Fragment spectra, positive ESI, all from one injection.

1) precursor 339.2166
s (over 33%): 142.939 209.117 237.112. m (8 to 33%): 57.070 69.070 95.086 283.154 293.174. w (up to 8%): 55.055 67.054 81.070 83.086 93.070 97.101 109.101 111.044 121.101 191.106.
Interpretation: Best ion formula, uncertain: C19H31O5+. Confidence 0.84. Eluted at 385 s.
Assigned peaks: 293.174 = C17H25O4+ loss of C2H6O; 283.154 = C15H23O5+ loss of C4H8; 237.112 = C13H17O4+ loss of C6H14O; 209.117 = C12H17O3+ loss of C7H14O2; 191.106 = C12H15O2+ loss of C7H16O3; 121.101 = C9H13+; 111.044 = C6H7O2+; 109.101 = C8H13+; 97.101 = C7H13+; 95.086 = C7H11+; 93.070 = C7H9+; 83.086 = C6H11+; 81.070 = C6H9+; 69.070 = C5H9+; 67.054 = C5H7+; 57.070 = C4H9+; 55.055 = C4H7+

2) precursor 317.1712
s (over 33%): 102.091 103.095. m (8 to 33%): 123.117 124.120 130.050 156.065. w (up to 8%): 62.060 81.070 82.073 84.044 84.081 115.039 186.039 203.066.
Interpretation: Small ions: 156.065 C7H10NO3+, 130.050 C5H8NO3+, 123.117 C9H15+, 102.091 C5H12NO+, 81.070 C6H9+, 62.060 C2H8NO+. Eluted at 125 s.

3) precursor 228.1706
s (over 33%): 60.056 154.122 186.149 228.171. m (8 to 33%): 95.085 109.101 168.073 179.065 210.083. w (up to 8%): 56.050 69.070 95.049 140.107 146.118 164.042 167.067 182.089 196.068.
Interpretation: Best ion formula, uncertain: C11H22N3O2+. Confidence 0.62. Eluted at 132 s.
Assigned peaks: 228.171 = precursor; 186.149 = C10H20NO2+ loss of CH2N2; 154.122 = C9H16NO+ loss of C2H6N2O; 146.118 = C7H16NO2+ loss of C4H6N2; 140.107 = C8H14NO+ loss of C3H8N2O; 109.101 = C8H13+ loss of C3H9N3O2; 95.085 = C7H11+ loss of C4H11N3O2; 95.049 = C6H7O+ loss of C5H15N3O; 69.070 = C5H9+ loss of C6H13N3O2; 56.050 = C3H6N+ loss of C8H16N2O2

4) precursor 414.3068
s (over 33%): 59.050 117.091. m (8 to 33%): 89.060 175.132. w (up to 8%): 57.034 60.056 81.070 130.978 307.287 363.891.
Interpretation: Small ions: 117.091 C6H13O2+, 89.060 C4H9O2+, 81.070 C6H9+, 59.050 C3H7O+. Eluted at 220 s.

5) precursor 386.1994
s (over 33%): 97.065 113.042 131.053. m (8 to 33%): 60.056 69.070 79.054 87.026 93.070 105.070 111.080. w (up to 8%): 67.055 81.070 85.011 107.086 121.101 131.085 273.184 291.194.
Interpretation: Best ion formula, uncertain: C19H32NO5S+. Confidence 0.83. Eluted at 211 s.
Assigned peaks: 273.184 = C18H25O2+ loss of CH7NO3S; 131.085 = C10H11+; 131.053 = C6H11OS+; 121.101 = C9H13+; 113.042 = C6H9S+; 111.080 = C7H11O+; 107.086 = C8H11+; 105.070 = C8H9+; 97.065 = C6H9O+; 93.070 = C7H9+; 87.026 = C4H7S+; 85.011 = C4H5S+; 81.070 = C6H9+; 79.054 = C6H7+; 69.070 = C5H9+; 67.055 = C5H7+

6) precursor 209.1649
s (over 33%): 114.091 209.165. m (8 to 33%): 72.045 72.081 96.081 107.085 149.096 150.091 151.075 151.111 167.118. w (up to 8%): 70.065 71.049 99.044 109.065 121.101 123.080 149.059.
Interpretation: Best ion formula, uncertain: C12H21N2O+. Confidence 0.88. Eluted at 64 s.
Assigned peaks: 209.165 = precursor; 167.118 = C9H15N2O+ loss of C3H6; 151.111 = C10H15O+ loss of C2H6N2; 150.091 = C9H12NO+ loss of C3H9N; 149.096 = C10H13O+ loss of C2H8N2; 123.080 = C8H11O+ loss of C4H10N2; 121.101 = C9H13+ loss of C3H8N2O; 114.091 = C6H12NO+ loss of C6H9N; 109.065 = C7H9O+ loss of C5H12N2; 107.085 = C8H11+ loss of C4H10N2O; 96.081 = C6H10N+ loss of C6H11NO; 72.081 = C4H10N+ loss of C8H11NO; 72.045 = C3H6NO+ loss of C9H15N; 71.049 = C4H7O+ loss of C8H14N2; 70.065 = C4H8N+ loss of C8H13NO

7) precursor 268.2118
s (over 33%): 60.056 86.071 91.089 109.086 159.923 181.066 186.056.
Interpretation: Composition C12H30NO5+; not identified further. This scan alone may not settle the call. Eluted at 138 s.

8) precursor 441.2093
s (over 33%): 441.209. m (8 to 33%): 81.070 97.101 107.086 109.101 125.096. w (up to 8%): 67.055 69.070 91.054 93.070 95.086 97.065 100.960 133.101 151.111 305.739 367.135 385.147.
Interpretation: Ion C20H34NaO9+, likely [M+Na]+ of C20H34O9; structure open. This scan alone may not settle the call. Confidence 0.72. Eluted at 358 s.
Assigned peaks: 441.209 = precursor; 385.147 = C16H26NaO9+ loss of C4H8; 367.135 = C16H24NaO8+ loss of C4H10O; 151.111 = C10H15O+; 133.101 = C10H13+; 125.096 = C8H13O+; 109.101 = C8H13+; 107.086 = C8H11+; 97.101 = C7H13+; 97.065 = C6H9O+; 95.086 = C7H11+; 93.070 = C7H9+; 91.054 = C7H7+; 81.070 = C6H9+; 69.070 = C5H9+; 67.055 = C5H7+

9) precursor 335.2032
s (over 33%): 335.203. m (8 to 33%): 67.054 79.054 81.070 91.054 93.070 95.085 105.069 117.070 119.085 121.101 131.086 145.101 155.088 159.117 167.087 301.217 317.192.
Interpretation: Best ion formula, uncertain: C20H31O2S+. This scan alone may not settle the call. Confidence 0.78. Eluted at 390 s.
Assigned peaks: 335.203 = precursor; 159.117 = C12H15+ loss of C8H16O2S; 155.088 = C9H15S+ loss of C11H16O2; 145.101 = C11H13+ loss of C9H18O2S; 131.086 = C10H11+; 121.101 = C9H13+; 119.085 = C9H11+; 117.070 = C9H9+; 105.069 = C8H9+; 95.085 = C7H11+; 93.070 = C7H9+; 91.054 = C7H7+; 81.070 = C6H9+; 79.054 = C6H7+; 67.054 = C5H7+
Candidates, with the chance of each: 5-hydroxy-6-sulfanylicosa-7,9,11,14-tetraenoic acid, CCCCCC=CCC=CC=CC=CC(S)C(O)CCCC(=O)O as [M+H-H2O]+: 0.10; CC1CC2C3CCC4=CC(=O)CCC4(CS)C3CCC2(C)C1O as [M+H]+: 0.06; none of these: 0.84

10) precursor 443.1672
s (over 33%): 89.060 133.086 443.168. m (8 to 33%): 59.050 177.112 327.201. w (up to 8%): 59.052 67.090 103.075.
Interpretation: [M+Na]+ of C22H28O8; a weak lead is Lyoniresinol, COc1cc(C2c3c(cc(OC)c(O)c3OC)CC(CO)C2CO)cc(OC)c1O or something close to it. Confidence 0.65. Eluted at 183 s.
Assigned peaks: 443.168 = precursor; 177.112 = C8H17O4+; 133.086 = C6H13O3+; 103.075 = C5H11O2+; 89.060 = C4H9O2+; 59.050 = C3H7O+
Candidates for C22H28O8 [M+Na]+, with the chance of each: Lyoniresinol, COc1cc(C2c3c(cc(OC)c(O)c3OC)CC(CO)C2CO)cc(OC)c1O: 0.29; none of these: 0.71

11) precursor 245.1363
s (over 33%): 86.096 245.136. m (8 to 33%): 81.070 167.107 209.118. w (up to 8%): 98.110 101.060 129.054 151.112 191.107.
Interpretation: Small ions: 86.096 C5H12N+, 81.070 C6H9+. Commonly read as 86.096 (leucine or isoleucine immonium), though other structures fit. Eluted at 139 s.

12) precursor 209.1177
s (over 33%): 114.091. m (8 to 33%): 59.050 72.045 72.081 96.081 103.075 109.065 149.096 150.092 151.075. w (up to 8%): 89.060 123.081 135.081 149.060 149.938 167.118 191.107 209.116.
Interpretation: Best ion formula, uncertain: C12H17O3+. This scan alone may not settle the call. Eluted at 70 s.

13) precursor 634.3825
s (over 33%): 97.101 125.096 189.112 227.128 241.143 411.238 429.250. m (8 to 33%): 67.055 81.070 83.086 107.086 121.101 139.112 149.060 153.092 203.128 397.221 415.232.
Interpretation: Best ion formula, uncertain: C31H56NO12+. Eluted at 349 s.
Assigned peaks: 415.232 = C21H35O8+; 411.238 = C22H35O7+; 397.221 = C21H33O7+; 241.143 = C13H21O4+; 227.128 = C12H19O4+; 203.128 = C10H19O4+; 189.112 = C9H17O4+; 153.092 = C9H13O2+; 149.060 = C9H9O2+; 139.112 = C9H15O+; 125.096 = C8H13O+; 121.101 = C9H13+; 107.086 = C8H11+; 97.101 = C7H13+; 83.086 = C6H11+; 81.070 = C6H9+; 67.055 = C5H7+

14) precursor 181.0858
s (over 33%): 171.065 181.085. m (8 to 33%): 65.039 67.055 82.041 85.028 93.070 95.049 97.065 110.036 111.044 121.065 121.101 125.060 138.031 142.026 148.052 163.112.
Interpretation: Composition C10H13O3+; not identified further. Confidence 1.00. Eluted at 200 s.
Assigned peaks: 181.085 = precursor; 148.052 = C9H8O2+•; 138.031 = C7H6O3+•; 125.060 = C7H9O2+ loss of C3H4O; 121.065 = C8H9O+ loss of C2H4O2; 111.044 = C6H7O2+ loss of C4H6O; 110.036 = C6H6O2+•; 97.065 = C6H9O+ loss of C4H4O2; 95.049 = C6H7O+ loss of C4H6O2; 93.070 = C7H9+ loss of C3H4O3; 85.028 = C4H5O2+ loss of C6H8O; 67.055 = C5H7+ loss of C5H6O3; 65.039 = C5H5+ loss of C5H8O3
Candidates, with the chance of each: 3,4,5-Trimethoxybenzyl alcohol, COc1cc(CO)cc(OC)c1OC as [M+H-H2O]+: 0.30; 2',6'-Dimethoxyacetophenone, COc1cccc(OC)c1C(C)=O as [M+H]+: 0.04; none of these: 0.66

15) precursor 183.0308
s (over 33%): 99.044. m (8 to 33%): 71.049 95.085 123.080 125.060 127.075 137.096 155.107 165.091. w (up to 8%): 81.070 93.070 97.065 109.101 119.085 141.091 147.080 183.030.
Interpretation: Small ions: 71.049 C4H7O+. Eluted at 84 s.

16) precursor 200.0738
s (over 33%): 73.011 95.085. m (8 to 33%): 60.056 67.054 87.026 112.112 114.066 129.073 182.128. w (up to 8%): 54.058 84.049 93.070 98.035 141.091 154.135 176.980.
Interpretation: Best ion formula, uncertain: C9H14NO2S+. Confidence 0.51. Eluted at 88 s.
Assigned peaks: 141.091 = C8H13O2+ loss of CHNS; 129.073 = C7H13S+ loss of C2HNO2; 112.112 = C7H14N+ loss of C2O2S; 95.085 = C7H11+ loss of C2H3NO2S; 93.070 = C7H9+ loss of C2H5NO2S; 87.026 = C4H7S+ loss of C5H7NO2; 73.011 = C3H5S+ loss of C6H9NO2; 67.054 = C5H7+ loss of C4H7NO2S

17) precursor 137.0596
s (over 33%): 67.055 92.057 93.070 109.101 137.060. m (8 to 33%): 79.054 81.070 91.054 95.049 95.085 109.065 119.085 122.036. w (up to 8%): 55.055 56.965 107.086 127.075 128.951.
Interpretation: Ion C8H9O2+, likely [M+H]+ of C8H8O2; structure open. Confidence 0.77. Eluted at 92 s.
Assigned peaks: 137.060 = precursor; 122.036 = C7H6O2+•; 109.065 = C7H9O+ loss of CO; 95.049 = C6H7O+ loss of C2H2O; 93.070 = C7H9+ loss of CO2; 91.054 = C7H7+ loss of CH2O2; 81.070 = C6H9+ loss of C2O2; 79.054 = C6H7+ loss of C2H2O2; 67.055 = C5H7+ loss of C3H2O2; 55.055 = C4H7+ loss of C4H2O2
Candidates for C8H8O2 [M+H]+, with the chance of each: Phenylacetic acid, O=C(O)Cc1ccccc1: 0.07; 4-Hydroxyphenylacetaldehyde, O=CCc1ccc(O)cc1: 0.04; none of these: 0.89

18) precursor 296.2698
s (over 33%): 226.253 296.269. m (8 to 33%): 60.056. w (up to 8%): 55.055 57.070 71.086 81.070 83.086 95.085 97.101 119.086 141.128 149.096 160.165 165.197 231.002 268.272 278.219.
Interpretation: Small ions: 83.086 C6H11+, 81.070 C6H9+, 71.086 C5H11+, 57.070 C4H9+. Tentative formulas, best first: C17H34N3O+ 0.37. Eluted at 378 s.

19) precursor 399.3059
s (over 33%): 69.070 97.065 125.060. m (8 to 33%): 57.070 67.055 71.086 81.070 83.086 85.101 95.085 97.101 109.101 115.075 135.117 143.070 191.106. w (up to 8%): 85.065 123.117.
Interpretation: Small ions: 143.070 C7H11O3+, 135.117 C10H15+, 125.060 C7H9O2+, 123.117 C9H15+, 115.075 C6H11O2+, 109.101 C8H13+, 97.101 C7H13+, 97.065 C6H9O+, 95.085 C7H11+, 85.101 C6H13+, 85.065 C5H9O+, 83.086 C6H11+, 81.070 C6H9+, 71.086 C5H11+, 69.070 C5H9+, 67.055 C5H7+, 57.070 C4H9+. Eluted at 505 s.

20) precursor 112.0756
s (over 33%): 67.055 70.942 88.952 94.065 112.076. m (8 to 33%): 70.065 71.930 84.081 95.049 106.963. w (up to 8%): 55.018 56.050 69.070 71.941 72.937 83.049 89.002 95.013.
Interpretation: Composition C6H10NO+; not identified further. Eluted at 31 s.

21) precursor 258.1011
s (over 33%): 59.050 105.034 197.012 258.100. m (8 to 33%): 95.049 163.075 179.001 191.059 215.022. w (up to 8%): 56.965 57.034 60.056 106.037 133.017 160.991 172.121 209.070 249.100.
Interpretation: Small ions: 95.049 C6H7O+, 59.050 C3H7O+. Eluted at 257 s.

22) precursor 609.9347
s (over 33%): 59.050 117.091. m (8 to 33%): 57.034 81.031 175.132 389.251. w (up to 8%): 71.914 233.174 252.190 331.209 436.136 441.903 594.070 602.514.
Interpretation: Small ions: 117.091 C6H13O2+, 59.050 C3H7O+, 57.034 C3H5O+. Eluted at 484 s.

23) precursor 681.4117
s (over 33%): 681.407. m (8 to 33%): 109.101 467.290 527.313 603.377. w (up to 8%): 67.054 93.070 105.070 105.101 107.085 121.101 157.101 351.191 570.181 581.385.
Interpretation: Small ions: 157.101 C12H13+, 109.101 C8H13+, 107.085 C8H11+, 105.070 C8H9+, 93.070 C7H9+, 67.054 C5H7+. Eluted at 505 s.

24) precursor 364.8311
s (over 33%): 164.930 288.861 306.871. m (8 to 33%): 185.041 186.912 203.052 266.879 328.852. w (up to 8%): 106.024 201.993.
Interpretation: Likely inorganic or metal-containing ion. Confidence 0.80. Eluted at 22 s.

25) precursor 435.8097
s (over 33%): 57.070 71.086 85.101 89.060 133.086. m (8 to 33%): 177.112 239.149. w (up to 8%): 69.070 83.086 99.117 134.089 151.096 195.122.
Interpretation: Small ions: 133.086 C6H13O3+, 89.060 C4H9O2+, 85.101 C6H13+, 71.086 C5H11+, 57.070 C4H9+. Commonly read as 133.086 (polyethylene glycol unit), 89.060 (polyethylene glycol unit), though other structures fit. Eluted at 448 s.

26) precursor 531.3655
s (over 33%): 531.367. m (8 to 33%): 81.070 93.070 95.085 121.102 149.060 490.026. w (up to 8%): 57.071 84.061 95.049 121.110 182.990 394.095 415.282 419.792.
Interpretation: Best ion formula, uncertain: C30H52NaO6+. Confidence 0.79. Eluted at 371 s.
Assigned peaks: 531.367 = precursor; 415.282 = C24H40NaO4+ loss of C6H12O2; 182.990 = C5H4NaO6+; 149.060 = C9H9O2+; 121.102 = C9H13+; 95.085 = C7H11+; 95.049 = C6H7O+; 93.070 = C7H9+; 81.070 = C6H9+

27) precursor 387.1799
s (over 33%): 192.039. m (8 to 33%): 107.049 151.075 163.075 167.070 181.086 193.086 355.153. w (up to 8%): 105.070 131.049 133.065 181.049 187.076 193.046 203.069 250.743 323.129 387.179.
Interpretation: Best ion formula, uncertain: C22H27O6+. Confidence 0.63. Eluted at 192 s.
Assigned peaks: 387.179 = precursor; 355.153 = C21H23O5+ loss of CH4O; 323.129 = C20H19O4+ loss of C2H8O2; 203.069 = C12H11O3+ loss of C10H16O3; 193.086 = C11H13O3+ loss of C11H14O3; 187.076 = C12H11O2+; 181.086 = C10H13O3+; 181.049 = C9H9O4+; 167.070 = C9H11O3+; 163.075 = C10H11O2+; 151.075 = C9H11O2+; 133.065 = C9H9O+; 131.049 = C9H7O+; 107.049 = C7H7O+; 105.070 = C8H9+

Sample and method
Source given for the study: environmental samples
Acquired on: Q Exactive
Method: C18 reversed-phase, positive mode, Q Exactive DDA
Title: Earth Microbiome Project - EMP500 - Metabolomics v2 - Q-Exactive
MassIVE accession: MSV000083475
